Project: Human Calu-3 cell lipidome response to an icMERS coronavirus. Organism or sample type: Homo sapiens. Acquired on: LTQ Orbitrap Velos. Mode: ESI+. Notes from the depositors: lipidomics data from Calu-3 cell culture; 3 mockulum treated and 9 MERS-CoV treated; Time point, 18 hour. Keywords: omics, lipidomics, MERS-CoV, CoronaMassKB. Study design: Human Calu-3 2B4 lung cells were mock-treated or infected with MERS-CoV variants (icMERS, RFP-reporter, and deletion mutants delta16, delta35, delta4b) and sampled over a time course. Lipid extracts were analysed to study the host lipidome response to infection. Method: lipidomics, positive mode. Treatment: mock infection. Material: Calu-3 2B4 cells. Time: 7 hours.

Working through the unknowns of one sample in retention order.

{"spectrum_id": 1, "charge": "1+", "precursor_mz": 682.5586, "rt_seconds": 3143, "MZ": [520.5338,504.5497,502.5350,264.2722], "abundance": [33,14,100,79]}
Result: Probably HexCer 34:1;O2, C40H77NO8, as [M+H-H2O]+.
Annotated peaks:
502.5350: C35H68N+
504.5497: C35H70N+

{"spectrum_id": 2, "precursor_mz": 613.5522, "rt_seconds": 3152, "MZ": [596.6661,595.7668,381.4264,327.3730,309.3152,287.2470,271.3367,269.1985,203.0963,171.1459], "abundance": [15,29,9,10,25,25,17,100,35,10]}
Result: Best ion formula, uncertain: C41H73O3+. This scan alone may not settle the call. Much of the strong signal is not assigned to this ion.

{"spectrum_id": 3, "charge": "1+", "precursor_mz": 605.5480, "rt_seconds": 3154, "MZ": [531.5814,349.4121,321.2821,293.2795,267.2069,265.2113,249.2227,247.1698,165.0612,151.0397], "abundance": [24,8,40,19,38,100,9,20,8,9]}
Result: Best ion formula, uncertain: C39H73O4+. This scan alone may not settle the call.

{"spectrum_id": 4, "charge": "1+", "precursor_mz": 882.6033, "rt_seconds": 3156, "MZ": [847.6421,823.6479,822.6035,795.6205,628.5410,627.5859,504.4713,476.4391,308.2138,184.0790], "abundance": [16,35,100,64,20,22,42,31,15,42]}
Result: Best ion formula, uncertain: C45H89NO13P+. Another ion of the same compound would help confirm this.

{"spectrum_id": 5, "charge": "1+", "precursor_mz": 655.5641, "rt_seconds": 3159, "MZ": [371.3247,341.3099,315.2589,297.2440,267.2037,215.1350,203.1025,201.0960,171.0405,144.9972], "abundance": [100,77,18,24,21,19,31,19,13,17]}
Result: Ion formula C43H75O4+; adduct and structure open. This scan alone may not settle the call. Much of the strong signal is not assigned to this ion.

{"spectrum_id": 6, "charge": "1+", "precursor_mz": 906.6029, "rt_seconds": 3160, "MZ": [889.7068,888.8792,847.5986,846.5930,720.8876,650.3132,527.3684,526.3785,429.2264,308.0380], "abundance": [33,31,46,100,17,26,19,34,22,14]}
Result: Best ion formula, uncertain: C47H89NO13P+. This scan alone may not settle the call.

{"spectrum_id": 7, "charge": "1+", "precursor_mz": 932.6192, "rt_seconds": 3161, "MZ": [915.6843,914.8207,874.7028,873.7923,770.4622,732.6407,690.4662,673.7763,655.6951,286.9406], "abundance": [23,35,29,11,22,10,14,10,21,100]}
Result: Best ion formula, uncertain: C49H91NO13P+. Much of the strong signal is not assigned to this ion.

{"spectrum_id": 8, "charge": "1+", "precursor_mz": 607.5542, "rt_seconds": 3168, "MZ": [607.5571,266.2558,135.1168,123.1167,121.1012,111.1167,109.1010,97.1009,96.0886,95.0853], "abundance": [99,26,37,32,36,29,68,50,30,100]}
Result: Ranked ion formulas (unconfirmed): C41H71N2O+ 0.25. Small ions: 135.1168 C10H15+, 123.1167 C9H15+, 121.1012 C9H13+, 111.1167 C8H15+, 109.1010 C8H13+, 97.1009 C7H13+, 95.0853 C7H11+.

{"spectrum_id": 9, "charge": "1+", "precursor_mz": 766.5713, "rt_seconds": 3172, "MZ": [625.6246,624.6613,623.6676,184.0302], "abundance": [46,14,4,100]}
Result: Best ion formula, uncertain: C44H81NO7P+. Likely class: Glycerophospholipids.

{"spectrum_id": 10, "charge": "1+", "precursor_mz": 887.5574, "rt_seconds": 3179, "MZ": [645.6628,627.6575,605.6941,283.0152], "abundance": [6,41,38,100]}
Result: Best ion formula, uncertain: C45H85NaO13P+.

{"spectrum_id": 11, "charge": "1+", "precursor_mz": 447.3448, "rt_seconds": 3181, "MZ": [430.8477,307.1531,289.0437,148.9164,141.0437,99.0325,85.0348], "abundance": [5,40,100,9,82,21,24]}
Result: Best ion formula, uncertain: C28H47O4+. This scan alone may not settle the call. Much of the strong signal is not assigned to this ion.

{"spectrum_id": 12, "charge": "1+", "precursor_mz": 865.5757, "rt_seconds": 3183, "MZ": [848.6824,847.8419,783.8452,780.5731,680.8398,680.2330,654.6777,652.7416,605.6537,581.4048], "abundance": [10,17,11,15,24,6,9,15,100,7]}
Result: Best ion formula, uncertain: C45H86O13P+. Another ion of the same compound would help confirm this.

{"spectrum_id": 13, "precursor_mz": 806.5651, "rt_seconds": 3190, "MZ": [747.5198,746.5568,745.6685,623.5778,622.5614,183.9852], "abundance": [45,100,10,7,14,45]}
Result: Best ion formula, uncertain: C46H81NO8P+. This scan alone may not settle the call.

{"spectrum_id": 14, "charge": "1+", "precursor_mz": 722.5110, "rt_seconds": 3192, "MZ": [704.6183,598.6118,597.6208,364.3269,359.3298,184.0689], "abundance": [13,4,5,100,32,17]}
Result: Ion formula C41H73NO7P+; adduct and structure open. This scan alone may not settle the call.
Annotated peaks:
359.3298: C25H43O+

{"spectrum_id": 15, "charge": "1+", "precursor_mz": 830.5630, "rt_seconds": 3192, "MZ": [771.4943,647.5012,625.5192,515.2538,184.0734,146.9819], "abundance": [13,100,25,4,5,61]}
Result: Likely formula C46H82NO8P ([M+Na]+, ion C46H82NNaO8P+).
Annotated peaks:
146.9819: C2H5NaO4P+
515.2538: C27H41NaO6P+
771.4943: C43H73NaO8P+

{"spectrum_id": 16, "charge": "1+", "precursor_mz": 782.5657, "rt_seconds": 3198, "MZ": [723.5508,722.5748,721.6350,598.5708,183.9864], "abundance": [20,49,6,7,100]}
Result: Best ion formula, uncertain: C44H81NO8P+.

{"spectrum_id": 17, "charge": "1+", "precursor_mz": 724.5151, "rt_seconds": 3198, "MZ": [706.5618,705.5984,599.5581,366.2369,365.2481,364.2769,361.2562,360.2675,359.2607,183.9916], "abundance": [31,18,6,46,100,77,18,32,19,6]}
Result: Best ion formula, uncertain: C41H73NO7P+. The selected precursor is its M+2 isotope peak.

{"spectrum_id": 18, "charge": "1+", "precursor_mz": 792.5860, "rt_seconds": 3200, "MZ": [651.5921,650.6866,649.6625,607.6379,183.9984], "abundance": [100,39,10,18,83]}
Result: Best ion formula, uncertain: C46H83NO7P+. This scan alone may not settle the call.

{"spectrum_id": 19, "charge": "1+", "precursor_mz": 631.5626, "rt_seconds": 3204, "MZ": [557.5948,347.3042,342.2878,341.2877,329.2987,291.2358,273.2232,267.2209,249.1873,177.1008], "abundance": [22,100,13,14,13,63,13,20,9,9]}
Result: Ion formula C41H75O4+; adduct and structure open. This scan alone may not settle the call.

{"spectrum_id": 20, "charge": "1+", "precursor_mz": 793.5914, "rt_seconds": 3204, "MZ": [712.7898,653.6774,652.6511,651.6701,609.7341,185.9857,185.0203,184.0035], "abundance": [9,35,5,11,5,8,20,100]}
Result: A weak lead: PC 38:4, C46H84NO8P, [M+H-H2O]+. The selected precursor is its M+1 isotope peak.

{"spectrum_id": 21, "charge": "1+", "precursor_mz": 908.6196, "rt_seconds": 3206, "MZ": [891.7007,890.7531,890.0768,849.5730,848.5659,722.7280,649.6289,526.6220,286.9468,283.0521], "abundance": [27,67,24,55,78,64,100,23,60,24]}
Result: Best ion formula, uncertain: C47H91NO13P+.
Annotated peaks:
283.0521: C16H12O3P+
649.6289: C46H81O+
848.5659: C44H83NO12P+
849.5730: C44H84NO12P+•

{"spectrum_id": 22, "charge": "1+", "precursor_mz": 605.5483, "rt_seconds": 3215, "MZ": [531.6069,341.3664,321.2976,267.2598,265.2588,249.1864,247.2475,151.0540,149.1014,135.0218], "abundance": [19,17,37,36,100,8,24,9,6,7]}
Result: Best ion formula, uncertain: C39H73O4+.

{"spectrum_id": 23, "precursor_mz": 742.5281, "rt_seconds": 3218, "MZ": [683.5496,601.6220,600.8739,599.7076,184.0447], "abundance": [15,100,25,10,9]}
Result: Best ion formula, uncertain: C41H75NO8P+. The selected precursor is its M+2 isotope peak.

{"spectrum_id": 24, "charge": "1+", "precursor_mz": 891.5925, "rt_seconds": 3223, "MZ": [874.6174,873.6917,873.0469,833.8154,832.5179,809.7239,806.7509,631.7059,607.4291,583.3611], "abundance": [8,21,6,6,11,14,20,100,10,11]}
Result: Best ion formula, uncertain: C47H88O13P+. Another ion of the same compound would help confirm this. Much of the strong signal is not assigned to this ion.

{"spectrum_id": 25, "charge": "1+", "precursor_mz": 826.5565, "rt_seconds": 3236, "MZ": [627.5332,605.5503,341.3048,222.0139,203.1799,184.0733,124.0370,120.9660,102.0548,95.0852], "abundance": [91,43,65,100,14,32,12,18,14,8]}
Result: Likely formula C45H80NO10P ([M+H]+, ion C45H81NO10P+). Likely class: Glycerophospholipids. This scan alone may not settle the call.
Annotated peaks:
95.0852: C7H11+
102.0548: C4H8NO2+
184.0733: C5H15NO4P+
203.1799: C15H23+
341.3048: C21H41O3+
605.5503: C39H73O4+
627.5332: C41H71O4+
Ranked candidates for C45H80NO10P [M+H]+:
CCCCCC=CCC=CCC=CCC=CCCCC(=O)OC(COC(=O)CCCCCCCCCCCCCCCCC)COP(=O)(O)OCCNCC(=O)O 0.20
something else 0.80

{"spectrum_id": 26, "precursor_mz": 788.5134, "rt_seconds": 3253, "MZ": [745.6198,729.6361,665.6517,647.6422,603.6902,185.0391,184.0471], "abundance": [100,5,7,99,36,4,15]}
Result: Best ion formula, uncertain: C43H76NNaO8P+. This scan alone may not settle the call. Much of the strong signal is not assigned to this ion.

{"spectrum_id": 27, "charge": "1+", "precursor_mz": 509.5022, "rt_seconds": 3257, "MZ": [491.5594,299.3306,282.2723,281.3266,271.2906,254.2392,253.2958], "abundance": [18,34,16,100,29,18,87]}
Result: Ion formula C32H65N2O2+; adduct and structure open. This scan alone may not settle the call. Much of the strong signal is not assigned to this ion.

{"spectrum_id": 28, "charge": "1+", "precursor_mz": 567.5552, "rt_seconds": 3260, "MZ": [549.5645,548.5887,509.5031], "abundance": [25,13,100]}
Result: Likely inorganic or metal-containing ion. This scan alone may not settle the call.

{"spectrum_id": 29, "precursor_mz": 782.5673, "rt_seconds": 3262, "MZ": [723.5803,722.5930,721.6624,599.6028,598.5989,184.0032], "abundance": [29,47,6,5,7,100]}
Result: Likely formula C44H80NO8P ([M+H]+, ion C44H81NO8P+). This scan alone may not settle the call.

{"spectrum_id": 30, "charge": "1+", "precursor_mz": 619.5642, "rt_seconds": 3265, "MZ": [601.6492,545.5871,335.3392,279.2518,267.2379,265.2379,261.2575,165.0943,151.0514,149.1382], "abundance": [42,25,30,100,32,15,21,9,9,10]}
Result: Ion formula C40H75O4+; adduct and structure open. This scan alone may not settle the call.

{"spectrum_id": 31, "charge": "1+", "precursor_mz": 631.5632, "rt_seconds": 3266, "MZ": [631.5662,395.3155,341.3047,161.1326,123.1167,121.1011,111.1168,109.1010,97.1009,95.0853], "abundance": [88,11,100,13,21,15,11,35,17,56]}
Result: Likely formula C41H76O5 ([M+H-H2O]+, ion C41H75O4+).
Annotated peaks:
95.0853: C7H11+
97.1009: C7H13+
109.1010: C8H13+
111.1168: C8H15+
121.1011: C9H13+
123.1167: C9H15+
161.1326: C12H17+
341.3047: C21H41O3+
395.3155: C24H43O4+
631.5662: C41H75O4+ precursor

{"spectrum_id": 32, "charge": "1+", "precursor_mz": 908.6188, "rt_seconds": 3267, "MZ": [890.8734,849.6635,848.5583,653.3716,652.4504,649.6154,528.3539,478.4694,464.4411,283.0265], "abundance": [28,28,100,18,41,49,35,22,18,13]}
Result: Best ion formula, uncertain: C47H91NO13P+. This scan alone may not settle the call.

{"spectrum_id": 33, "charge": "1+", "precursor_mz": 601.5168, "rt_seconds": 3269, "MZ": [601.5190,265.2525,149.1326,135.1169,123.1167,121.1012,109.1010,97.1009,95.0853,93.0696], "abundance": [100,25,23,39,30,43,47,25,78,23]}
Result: Likely formula C39H70O5 ([M+H-H2O]+, ion C39H69O4+).
Annotated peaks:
93.0696: C7H9+
95.0853: C7H11+
97.1009: C7H13+
109.1010: C8H13+
121.1012: C9H13+
123.1167: C9H15+
135.1169: C10H15+
149.1326: C11H17+
265.2525: C18H33O+
601.5190: C39H69O4+ precursor

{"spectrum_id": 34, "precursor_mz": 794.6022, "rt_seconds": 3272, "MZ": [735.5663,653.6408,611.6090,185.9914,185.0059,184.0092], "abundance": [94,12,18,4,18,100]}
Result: Best ion formula, uncertain: C46H85NO7P+. This scan alone may not settle the call.
